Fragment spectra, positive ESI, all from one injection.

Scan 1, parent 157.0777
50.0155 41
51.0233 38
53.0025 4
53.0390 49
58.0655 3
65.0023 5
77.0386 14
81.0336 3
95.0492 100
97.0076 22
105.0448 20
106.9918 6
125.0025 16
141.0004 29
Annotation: By mass alone: 105.0448 C6H5N2+, 77.0386 C6H5+, 53.0390 C4H5+, 51.0233 C4H3+. Formula: undetermined. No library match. It comes off at 4.9 min.

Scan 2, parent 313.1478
50.0157 4
58.9396 4
65.0387 6 C5H5+
82.0616 4
84.0808 45 C5H10N+
90.0693 5
102.0465 6 C8H6+•
115.0539 8 C9H7+
213.0487 7 C12H9N2S+
256.0904 47 C14H14N3S+ (C3H7N lost)
257.0941 5
264.3252 5
307.1488 5
313.1485 100 C17H21N4S+ precursor
Annotation: [M+H]+ of C17H20N4S; best candidate, uncertain: olanzapine, Cc1cc2c(s1)Nc1ccccc1N=C2N1CCN(C)CC1. Likely class: Benzodiazepines. It comes off at 4.9 min.
Structure candidates for C17H20N4S [M+H]+, most likely first: olanzapine, Cc1cc2c(s1)Nc1ccccc1N=C2N1CCN(C)CC1, p=0.67 | CN1CCN(C2=Nc3ccccc3N(C)c3cscc32)CC1, p=0.11 | not listed, p=0.22

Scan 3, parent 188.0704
50.0155 16 C4H2+•
51.0233 16 C4H3+
53.0025 14 C3HO+
55.0545 3
55.9348 17
56.9651 82
57.0702 53
62.0154 18
63.0231 34 C5H3+
65.0387 5 C5H5+
72.9371 3
73.9914 13
74.0154 4
75.0228 4
88.0213 4
89.0386 16 C7H5+ (C4H5NO2 lost)
91.0543 37 C7H7+ (C4H3NO2 lost)
91.9228 11
115.0542 28 C9H7+ (C2H3NO2 lost)
117.0574 12 C8H7N+•
117.0694 4
118.0651 87 C8H8N+ (C3H2O2 lost)
142.0652 5 C10H8N+ (CH2O2 lost)
143.0734 22 C10H9N+•
144.0811 22 C10H10N+ (CO2 lost)
146.0601 100 C9H8NO+ (C2H2O lost)
147.0638 6
170.0596 4 C11H8NO+ (H2O lost)
188.0703 57 C11H10NO2+ precursor
Annotation: Tentative composition C11H10NO2+. It comes off at 5.0 min.

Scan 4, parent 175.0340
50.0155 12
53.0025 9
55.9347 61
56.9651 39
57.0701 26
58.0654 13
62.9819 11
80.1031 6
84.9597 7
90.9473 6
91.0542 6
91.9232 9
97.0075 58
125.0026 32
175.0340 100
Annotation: Formula: undetermined. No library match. It comes off at 5.0 min.

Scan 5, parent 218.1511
50.0155 55 C4H2+•
51.0188 12
51.0233 84 C4H3+
52.0266 18
53.0025 5 C3HO+
53.0389 60 C4H5+
54.0423 13
56.9650 23
57.0702 12 C4H9+
58.0736 4
63.9426 5
77.0384 7 C6H5+
81.0335 3
95.0491 100 C6H7O+
96.0525 43
105.0449 19
106.0480 5
141.0005 40
142.9966 17
143.9994 21
160.0228 16
161.0255 20
194.9434 18
218.1516 89 C12H21NNaO+ precursor
Annotation: C12H21NNaO+; most likely C12H21NO as [M+Na]+. No structure assigned. This ion alone may not settle the call. It comes off at 4.9 min.

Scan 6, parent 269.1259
56.9651 5
182.0576 22 C10H9NNaO+ (C4H9NO lost)
183.0613 4
210.0526 100 C11H9NNaO2+ (C3H9N lost)
211.0565 10
269.1261 61 C14H18N2NaO2+ precursor
Annotation: [M+Na]+ of C14H18N2O2, probably Hypaphorine, C[N+](C)(C)C(Cc1c[nH]c2ccccc12)C(=O)O. It comes off at 4.9 min.
Structure candidates, most likely first: Hypaphorine, C[N+](C)(C)C(Cc1c[nH]c2ccccc12)C(=O)O as [M+Na]+, p=0.81 | 3-(1H-indol-3-yl)-2-(propylamino)propanoic acid, CCCNC(Cc1c[nH]c2ccccc12)C(=O)O as [M+Na]+, p=0.07 | not listed, p=0.12

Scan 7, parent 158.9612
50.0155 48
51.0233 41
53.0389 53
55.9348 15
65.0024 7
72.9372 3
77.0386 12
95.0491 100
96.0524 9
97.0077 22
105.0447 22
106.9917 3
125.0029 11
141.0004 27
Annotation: Probably not a sample metabolite as such: iron adduct ion, FeC3H5NO3+. This scan alone may not settle the call. It comes off at 5.0 min.

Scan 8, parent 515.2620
68.9869 4
122.0379 4
182.0579 24 C10H9NNaO+
210.0526 92 C11H9NNaO2+
269.1261 100 C14H18N2NaO2+
379.8000 5
515.2651 48 C28H36N4NaO4+ precursor
Annotation: Tentative composition C28H36N4NaO4+. It comes off at 5.0 min.

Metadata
Source: Homo sapiens
Acquired on: Q Exactive
Sample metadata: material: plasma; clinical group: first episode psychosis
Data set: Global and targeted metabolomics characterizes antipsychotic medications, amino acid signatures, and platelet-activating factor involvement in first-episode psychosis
